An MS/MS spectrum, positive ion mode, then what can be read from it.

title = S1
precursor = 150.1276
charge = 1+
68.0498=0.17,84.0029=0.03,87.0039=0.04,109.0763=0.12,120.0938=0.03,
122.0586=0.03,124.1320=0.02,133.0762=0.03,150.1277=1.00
The ion is C10H16N+. It comes off at 9.5 min.

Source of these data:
Organism: Mus musculus
MS platform: Q Exactive
Preparation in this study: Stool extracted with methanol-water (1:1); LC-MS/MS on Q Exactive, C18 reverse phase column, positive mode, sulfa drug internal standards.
Time: surgery
Treatment: BBS (control)
Material: stool
Strain: C57BL/6N
Method: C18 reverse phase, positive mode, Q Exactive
Extract: methanol-water (1:1)
Latitude and longitude as deposited: 42.06 N, 87.67 W
Sleep: ad libitum
Dataset: ONR Primary - Stool
Tags: sleep, GNPS, ONR, Stool, Metabolomics
Accession: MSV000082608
